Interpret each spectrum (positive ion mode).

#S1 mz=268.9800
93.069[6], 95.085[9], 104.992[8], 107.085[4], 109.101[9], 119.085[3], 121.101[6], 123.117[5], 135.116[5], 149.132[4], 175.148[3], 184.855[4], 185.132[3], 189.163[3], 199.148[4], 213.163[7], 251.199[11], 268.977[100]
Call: No annotation. It comes off at 1592 s.

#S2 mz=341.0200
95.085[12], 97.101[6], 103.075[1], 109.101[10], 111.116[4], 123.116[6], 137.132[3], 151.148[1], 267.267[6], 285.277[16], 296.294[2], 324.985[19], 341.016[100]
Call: Low-mass fragments fit 137.132 C10H17+, 123.116 C9H15+, 111.116 C8H15+, 109.101 C8H13+, 103.075 C5H11O2+, 97.101 C7H13+, 95.085 C7H11+. It comes off at 1597 s.

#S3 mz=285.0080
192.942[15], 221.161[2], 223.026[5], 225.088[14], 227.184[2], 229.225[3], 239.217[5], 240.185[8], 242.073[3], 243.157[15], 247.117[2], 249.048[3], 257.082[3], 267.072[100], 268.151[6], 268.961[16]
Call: Likely inorganic or metal-containing ion. This scan alone may not settle the call. It comes off at 1599 s.

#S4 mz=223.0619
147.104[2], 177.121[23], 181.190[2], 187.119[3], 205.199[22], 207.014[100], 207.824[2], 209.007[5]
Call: Likely siloxane background ion. This scan alone may not settle the call. It comes off at 1601 s.

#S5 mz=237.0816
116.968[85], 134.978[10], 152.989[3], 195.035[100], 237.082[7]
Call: Likely calcium adduct ion: CaC8H21O3S+. It comes off at 1605 s.

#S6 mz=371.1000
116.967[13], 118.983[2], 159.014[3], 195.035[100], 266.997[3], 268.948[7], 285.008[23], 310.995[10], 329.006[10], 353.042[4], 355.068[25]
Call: Likely siloxane background ion. This scan alone may not settle the call. It comes off at 1606 s.

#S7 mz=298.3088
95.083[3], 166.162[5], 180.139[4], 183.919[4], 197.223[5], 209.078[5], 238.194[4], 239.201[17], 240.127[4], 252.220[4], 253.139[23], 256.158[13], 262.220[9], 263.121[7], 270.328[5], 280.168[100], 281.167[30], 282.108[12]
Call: Best ion formula, uncertain: C19H40NO+. Some main peaks are unassigned, so the spectrum may be mixed. It comes off at 1610 s.

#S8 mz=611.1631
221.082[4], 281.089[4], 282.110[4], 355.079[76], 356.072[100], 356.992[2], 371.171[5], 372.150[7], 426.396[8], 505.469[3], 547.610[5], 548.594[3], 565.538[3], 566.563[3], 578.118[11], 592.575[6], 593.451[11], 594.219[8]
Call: Likely siloxane background ion. This scan alone may not settle the call. It comes off at 1617 s.

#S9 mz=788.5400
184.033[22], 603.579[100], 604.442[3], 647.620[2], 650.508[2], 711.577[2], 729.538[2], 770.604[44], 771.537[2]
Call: Best ion formula, uncertain: C42H79NO10P+. This scan alone may not settle the call. It comes off at 1623 s.

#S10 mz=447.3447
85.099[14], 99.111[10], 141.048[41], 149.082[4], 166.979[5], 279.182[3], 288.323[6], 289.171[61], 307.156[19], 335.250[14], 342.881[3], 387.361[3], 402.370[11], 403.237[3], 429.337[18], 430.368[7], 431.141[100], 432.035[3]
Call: Best ion formula, uncertain: C28H47O4+. Some main peaks are unassigned, so the spectrum may be mixed. It comes off at 1626 s.

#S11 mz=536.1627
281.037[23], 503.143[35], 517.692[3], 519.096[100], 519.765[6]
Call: Likely siloxane background ion. This scan alone may not settle the call. It comes off at 1627 s.

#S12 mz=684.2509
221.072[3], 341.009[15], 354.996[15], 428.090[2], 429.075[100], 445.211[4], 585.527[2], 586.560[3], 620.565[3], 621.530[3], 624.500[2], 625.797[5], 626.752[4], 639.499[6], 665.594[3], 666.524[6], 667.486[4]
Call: Likely siloxane background ion. This scan alone may not settle the call. It comes off at 1628 s.

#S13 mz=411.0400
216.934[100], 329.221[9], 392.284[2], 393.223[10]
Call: Likely inorganic or metal-containing ion. It comes off at 1631 s.

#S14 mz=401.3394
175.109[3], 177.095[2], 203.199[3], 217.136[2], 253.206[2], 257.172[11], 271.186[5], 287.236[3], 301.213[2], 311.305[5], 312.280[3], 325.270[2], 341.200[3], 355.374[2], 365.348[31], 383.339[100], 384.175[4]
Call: The ion is C27H45O2+. This scan alone may not settle the call. Some main peaks are unassigned, so the spectrum may be mixed. It comes off at 1633 s.

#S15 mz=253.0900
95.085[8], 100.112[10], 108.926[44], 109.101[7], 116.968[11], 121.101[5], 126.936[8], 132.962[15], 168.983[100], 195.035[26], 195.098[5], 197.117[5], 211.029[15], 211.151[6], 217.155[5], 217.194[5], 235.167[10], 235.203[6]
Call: Low-mass fragments fit 109.101 C8H13+, 95.085 C7H11+. It comes off at 1634 s.

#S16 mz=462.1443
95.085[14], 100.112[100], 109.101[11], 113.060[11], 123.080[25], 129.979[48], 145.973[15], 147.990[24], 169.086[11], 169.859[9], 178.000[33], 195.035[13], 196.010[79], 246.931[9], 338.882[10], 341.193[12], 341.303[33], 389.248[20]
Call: Likely siloxane background ion. This scan alone may not settle the call. It comes off at 1635 s.

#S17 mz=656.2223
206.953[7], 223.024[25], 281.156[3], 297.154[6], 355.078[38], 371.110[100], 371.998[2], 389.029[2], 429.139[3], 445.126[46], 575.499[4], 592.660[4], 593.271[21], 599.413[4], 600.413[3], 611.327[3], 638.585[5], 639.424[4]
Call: Tentative formulas, best first: C38H35NNaO8+ (60% of fragment height). It comes off at 1648 s.

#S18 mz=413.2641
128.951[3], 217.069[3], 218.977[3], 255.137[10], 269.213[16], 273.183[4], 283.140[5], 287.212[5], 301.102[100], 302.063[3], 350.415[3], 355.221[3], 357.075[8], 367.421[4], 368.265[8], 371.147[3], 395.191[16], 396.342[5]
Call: Best ion formula, uncertain: C24H38NaO4+. This scan alone may not settle the call. It comes off at 1650 s.

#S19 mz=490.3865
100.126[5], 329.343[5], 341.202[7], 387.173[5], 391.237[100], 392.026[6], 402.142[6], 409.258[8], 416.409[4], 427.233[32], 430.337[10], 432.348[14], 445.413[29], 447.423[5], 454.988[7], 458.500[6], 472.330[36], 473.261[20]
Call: Best ion formula, uncertain: C30H52NO4+. Some main peaks are unassigned, so the spectrum may be mixed. It comes off at 1653 s.

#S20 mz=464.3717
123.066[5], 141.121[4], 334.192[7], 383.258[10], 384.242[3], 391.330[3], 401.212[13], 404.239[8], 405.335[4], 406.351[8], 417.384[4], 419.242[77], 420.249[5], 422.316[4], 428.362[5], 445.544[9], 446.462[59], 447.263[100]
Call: Best ion formula, uncertain: C28H50NO4+. This scan alone may not settle the call. Some main peaks are unassigned, so the spectrum may be mixed. It comes off at 1658 s.

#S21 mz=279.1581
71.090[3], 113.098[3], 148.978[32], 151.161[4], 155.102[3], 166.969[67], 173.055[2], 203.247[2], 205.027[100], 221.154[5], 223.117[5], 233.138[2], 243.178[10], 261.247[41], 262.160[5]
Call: The ion is C16H23O4+. This scan alone may not settle the call. Some main peaks are unassigned, so the spectrum may be mixed. It comes off at 1660 s.

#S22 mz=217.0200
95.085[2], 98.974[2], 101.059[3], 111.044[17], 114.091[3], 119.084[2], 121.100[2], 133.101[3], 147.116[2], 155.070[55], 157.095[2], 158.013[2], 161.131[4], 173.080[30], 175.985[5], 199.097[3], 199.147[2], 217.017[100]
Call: No confident match or formula. It comes off at 1661 s.

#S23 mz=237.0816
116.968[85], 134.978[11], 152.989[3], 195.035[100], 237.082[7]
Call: Likely calcium adduct ion: CaC8H21O3S+. It comes off at 1665 s.

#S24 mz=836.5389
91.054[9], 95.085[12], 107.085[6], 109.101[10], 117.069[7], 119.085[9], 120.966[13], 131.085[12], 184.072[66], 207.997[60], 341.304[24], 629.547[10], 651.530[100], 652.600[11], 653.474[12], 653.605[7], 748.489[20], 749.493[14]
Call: Tentatively the lipid PS 40:6 (C46H78NO10P, [M+H]+). It comes off at 1681 s.
Assigned peaks: m/z 91.054 C7H7+; m/z 95.085 C7H11+; m/z 107.085 C8H11+; m/z 109.101 C8H13+; m/z 117.069 C9H9+; m/z 119.085 C9H11+; m/z 131.085 C10H11+; m/z 184.072 C5H15NO4P+; m/z 341.304 C21H41O3+; m/z 629.547 C41H73O4+; m/z 652.600 C44H78NO2+ (C2HO8P lost); m/z 748.489 C42H71NO8P+ (C4H8O2 lost)

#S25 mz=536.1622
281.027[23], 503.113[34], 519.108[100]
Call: Likely siloxane background ion. This scan alone may not settle the call. It comes off at 1684 s.

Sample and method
Organism: Mus musculus
MS platform: LTQ Orbitrap Velos
Sample metadata: material: lung; method: lipidomics LC-MS/MS positive mode, LTQ Orbitrap Velos; time: 4 days
Project: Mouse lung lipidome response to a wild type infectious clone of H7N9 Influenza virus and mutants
Tags: omics, lipidomics, H7N9
